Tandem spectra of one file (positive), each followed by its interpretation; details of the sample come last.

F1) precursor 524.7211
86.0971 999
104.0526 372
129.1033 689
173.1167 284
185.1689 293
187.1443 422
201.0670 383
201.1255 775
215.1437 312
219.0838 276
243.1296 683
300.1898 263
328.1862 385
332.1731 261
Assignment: By mass alone: 86.0971 C5H12N+. Possible markers: 86.0971 (leucine or isoleucine immonium). It comes off at 363 s.

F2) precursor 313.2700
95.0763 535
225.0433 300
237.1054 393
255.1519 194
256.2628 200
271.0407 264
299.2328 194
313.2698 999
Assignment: Tentative composition C19H37O3+. This scan alone may not settle the call. It comes off at 521 s.

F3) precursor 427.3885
324.3260 999 C21H42NO+
325.3277 234
326.3340 26
427.3890 310 precursor
Assignment: [M+H]+ of C25H50N2O3; a weak lead is carboxymethyl-dimethyl-[3-(octadecanoylamino)propyl]azanium, CCCCCCCCCCCCCCCCCC(=O)NCCC[N+](C)(C)CC(=O)[O-] or something close to it. It comes off at 384 s.
Candidates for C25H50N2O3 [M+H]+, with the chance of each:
- carboxymethyl-dimethyl-[3-(octadecanoylamino)propyl]azanium, CCCCCCCCCCCCCCCCCC(=O)NCCC[N+](C)(C)CC(=O)[O-] 69%
- CC(C)CCCCCCCCCCCCCCC(=O)NCCC[N+](C)(C)CC(=O)[O-] 6%
- other 25%

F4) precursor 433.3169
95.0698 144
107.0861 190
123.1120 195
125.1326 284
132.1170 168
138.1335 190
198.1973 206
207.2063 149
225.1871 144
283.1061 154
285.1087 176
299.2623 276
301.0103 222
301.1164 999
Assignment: By mass alone: 125.1326 C9H17+, 107.0861 C8H11+. It comes off at 400 s.

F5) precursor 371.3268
268.2631 999 C17H34NO+
269.2661 171
371.3294 197 precursor
Assignment: Tentative composition C21H43N2O3+. It comes off at 313 s.

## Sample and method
Organism or sample type: Staphylococcus epidermidis
Instrument: maXis
Medium: Tryptic Soy Broth
Material: bacterial culture supernatant extract
Extract: methanol
Setting: healthy human skin isolate
Title: Staphylococcus healthy skin isolates
